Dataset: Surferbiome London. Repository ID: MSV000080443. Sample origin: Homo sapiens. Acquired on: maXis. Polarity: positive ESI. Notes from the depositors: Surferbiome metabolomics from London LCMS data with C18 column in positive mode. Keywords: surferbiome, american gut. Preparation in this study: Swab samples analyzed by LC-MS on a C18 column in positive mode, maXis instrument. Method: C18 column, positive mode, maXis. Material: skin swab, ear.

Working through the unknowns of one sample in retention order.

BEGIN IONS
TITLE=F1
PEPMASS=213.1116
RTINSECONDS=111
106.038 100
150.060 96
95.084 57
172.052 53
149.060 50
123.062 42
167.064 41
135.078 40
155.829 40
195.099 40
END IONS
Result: Best ion formula, uncertain: C11H17O4+. A better scan would help confirm this. Some main peaks are unassigned, so the spectrum may be mixed.

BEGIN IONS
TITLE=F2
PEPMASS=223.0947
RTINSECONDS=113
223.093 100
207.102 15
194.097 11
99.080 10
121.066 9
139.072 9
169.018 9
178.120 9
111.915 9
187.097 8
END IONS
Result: Best ion formula, uncertain: C10H16NaO4+. A better scan would help confirm this.

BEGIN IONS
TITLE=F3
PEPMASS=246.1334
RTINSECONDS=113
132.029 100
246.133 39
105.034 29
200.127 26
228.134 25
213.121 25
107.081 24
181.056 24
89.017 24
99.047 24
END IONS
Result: Best ion formula, uncertain: C11H20NO5+. Some main peaks are unassigned, so the spectrum may be mixed.

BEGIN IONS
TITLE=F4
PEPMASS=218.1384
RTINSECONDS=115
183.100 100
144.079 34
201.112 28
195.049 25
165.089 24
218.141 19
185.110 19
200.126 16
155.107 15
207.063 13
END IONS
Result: Fragment formulas: 201.112 C10H17O4+, 183.100 C10H15O3+, 155.107 C9H15O2+. The ion is C10H20NO4+.

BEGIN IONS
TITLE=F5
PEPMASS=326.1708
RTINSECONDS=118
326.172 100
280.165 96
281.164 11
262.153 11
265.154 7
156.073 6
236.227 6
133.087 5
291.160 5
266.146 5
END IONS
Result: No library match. Formula candidates: C15H24N3O5+ (37% of fragment height). Losses from the precursor: CH2O2 to 280.165, CH2O2 + H2O to 262.153.

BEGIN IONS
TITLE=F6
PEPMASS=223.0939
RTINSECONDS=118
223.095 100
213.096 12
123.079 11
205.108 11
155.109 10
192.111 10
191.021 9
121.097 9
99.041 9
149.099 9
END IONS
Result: Best ion formula, uncertain: C10H16NaO4+. A better scan would help confirm this.

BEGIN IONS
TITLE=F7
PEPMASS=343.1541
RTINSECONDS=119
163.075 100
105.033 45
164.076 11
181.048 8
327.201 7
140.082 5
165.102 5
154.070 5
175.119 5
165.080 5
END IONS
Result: [M+H]+ of C20H22O5; probably Di(propylene glycol) dibenzoate, CC(COCC(C)OC(=O)c1ccccc1)OC(=O)c1ccccc1 or a near isomer. Class: Benzene and substituted derivatives.
Possible structures for C20H22O5 [M+H]+ (probability): 0.49 Di(propylene glycol) dibenzoate, CC(COCC(C)OC(=O)c1ccccc1)OC(=O)c1ccccc1; 0.10 2-(2-benzoyloxypropoxy)propyl benzoate, CC(COC(=O)c1ccccc1)OCC(C)OC(=O)c1ccccc1; 0.07 3-(3-benzoyloxypropoxy)propyl benzoate, O=C(OCCCOCCCOC(=O)c1ccccc1)c1ccccc1; 0.34 none of these

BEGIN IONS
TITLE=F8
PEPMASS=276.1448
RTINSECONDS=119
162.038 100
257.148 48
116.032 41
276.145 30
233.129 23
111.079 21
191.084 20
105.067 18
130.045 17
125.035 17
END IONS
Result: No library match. No confident formula.

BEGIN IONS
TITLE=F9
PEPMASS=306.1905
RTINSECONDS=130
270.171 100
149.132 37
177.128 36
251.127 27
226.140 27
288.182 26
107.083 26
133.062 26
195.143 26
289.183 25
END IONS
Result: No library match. No confident formula.

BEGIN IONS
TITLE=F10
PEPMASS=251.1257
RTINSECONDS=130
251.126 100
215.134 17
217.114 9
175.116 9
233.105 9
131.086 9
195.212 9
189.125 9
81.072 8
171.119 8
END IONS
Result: Best ion formula, uncertain: C12H20NaO4+. Another ion of the same compound would help confirm this.

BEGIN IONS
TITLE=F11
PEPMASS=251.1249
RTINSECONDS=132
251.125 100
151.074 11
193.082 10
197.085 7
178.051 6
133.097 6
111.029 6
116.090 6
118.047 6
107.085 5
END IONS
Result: Best ion formula, uncertain: C12H20NaO4+. Another ion of the same compound would help confirm this.

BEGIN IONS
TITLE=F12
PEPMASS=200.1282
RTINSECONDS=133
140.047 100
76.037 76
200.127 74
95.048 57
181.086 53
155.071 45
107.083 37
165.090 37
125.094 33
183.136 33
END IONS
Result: The ion is C10H18NO3+. Some main peaks are unassigned, so the spectrum may be mixed.

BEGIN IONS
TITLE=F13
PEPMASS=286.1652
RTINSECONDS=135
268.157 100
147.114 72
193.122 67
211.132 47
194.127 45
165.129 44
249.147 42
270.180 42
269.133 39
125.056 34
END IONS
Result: Best ion formula, uncertain: C14H24NO5+. Some main peaks are unassigned, so the spectrum may be mixed.

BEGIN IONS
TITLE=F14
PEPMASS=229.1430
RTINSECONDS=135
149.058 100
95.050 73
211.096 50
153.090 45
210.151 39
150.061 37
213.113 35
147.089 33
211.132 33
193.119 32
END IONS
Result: The ion is C12H21O4+. A better scan would help confirm this. Some main peaks are unassigned, so the spectrum may be mixed.

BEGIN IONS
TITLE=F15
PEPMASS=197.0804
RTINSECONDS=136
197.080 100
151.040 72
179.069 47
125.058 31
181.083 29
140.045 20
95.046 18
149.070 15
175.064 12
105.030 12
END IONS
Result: Best ion formula, uncertain: C10H13O4+.

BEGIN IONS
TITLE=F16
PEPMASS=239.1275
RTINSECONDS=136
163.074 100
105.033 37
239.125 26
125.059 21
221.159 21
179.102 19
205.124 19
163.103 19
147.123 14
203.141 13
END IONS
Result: C13H19O4+; most likely C13H18O4 as [M+H]+. No structure assigned.

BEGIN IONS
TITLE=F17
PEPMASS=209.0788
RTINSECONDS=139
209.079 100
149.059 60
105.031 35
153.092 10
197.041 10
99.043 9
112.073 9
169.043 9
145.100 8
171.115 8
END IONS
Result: Best ion formula, uncertain: C9H14NaO4+.

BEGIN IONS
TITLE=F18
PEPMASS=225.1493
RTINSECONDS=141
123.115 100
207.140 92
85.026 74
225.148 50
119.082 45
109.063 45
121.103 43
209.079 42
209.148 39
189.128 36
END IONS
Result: Fragments: 189.128 C13H17O+, 123.115 C9H15+. Best ion formula, uncertain: C13H21O3+. Some main peaks are unassigned, so the spectrum may be mixed.

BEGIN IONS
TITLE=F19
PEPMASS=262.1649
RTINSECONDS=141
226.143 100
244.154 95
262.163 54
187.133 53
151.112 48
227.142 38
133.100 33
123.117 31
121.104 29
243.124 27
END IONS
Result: The ion is C12H24NO5+.

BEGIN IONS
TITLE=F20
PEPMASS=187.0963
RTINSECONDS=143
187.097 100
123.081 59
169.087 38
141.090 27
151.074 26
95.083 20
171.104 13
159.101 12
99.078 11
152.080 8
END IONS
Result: C9H15O4+; most likely C9H14O4 as [M+H]+. No structure assigned.

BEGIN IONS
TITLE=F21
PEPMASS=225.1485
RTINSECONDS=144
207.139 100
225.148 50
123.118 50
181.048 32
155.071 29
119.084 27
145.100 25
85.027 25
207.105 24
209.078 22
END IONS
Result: Best ion formula, uncertain: C13H21O3+. Some main peaks are unassigned, so the spectrum may be mixed.

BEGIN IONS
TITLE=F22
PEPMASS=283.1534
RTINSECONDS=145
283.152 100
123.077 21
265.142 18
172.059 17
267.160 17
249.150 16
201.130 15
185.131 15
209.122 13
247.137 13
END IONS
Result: Best ion formula, uncertain: C15H23O5+.

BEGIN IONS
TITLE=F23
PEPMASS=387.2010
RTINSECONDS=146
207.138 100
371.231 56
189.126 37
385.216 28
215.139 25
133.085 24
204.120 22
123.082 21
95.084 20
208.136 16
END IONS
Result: C19H31O8+; most likely C19H30O8 as [M+H]+. No structure assigned. Some main peaks are unassigned, so the spectrum may be mixed.

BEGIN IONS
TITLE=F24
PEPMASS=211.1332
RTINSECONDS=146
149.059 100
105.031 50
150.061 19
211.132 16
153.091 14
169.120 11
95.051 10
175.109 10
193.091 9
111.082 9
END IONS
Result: Best ion formula, uncertain: C12H19O3+.

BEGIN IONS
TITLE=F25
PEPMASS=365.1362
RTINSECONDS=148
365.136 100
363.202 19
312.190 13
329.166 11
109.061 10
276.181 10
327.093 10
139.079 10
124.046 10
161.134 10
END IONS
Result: Best ion formula, uncertain: C20H22NaO5+. Another ion of the same compound would help confirm this.

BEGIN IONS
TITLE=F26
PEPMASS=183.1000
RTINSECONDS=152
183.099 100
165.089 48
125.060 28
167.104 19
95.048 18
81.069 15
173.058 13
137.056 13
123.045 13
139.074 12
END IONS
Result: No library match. No confident formula. Losses from the precursor: H2O to 165.089, C2H6O to 137.056. Fragments with one fitting formula: 125.060 C7H9O2+, 81.069 C6H9+.

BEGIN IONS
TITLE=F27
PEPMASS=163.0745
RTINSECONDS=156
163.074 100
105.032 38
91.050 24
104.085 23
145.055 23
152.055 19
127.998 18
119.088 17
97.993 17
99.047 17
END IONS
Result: The ion is C10H11O2+. A better scan would help confirm this. Some main peaks are unassigned, so the spectrum may be mixed.

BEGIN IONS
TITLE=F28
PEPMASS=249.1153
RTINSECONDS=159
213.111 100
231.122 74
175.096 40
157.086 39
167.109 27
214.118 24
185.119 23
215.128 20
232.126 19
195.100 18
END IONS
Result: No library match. No confident formula. Fragments with one fitting formula: 157.086 C8H13O3+.

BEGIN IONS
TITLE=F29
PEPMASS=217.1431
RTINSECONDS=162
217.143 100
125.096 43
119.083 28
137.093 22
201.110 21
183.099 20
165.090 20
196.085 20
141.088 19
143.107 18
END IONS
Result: Best ion formula, uncertain: C11H21O4+. Some main peaks are unassigned, so the spectrum may be mixed.

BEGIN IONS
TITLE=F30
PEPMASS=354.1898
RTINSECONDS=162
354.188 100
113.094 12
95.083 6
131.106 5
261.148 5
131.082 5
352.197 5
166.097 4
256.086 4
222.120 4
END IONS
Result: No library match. No confident formula.
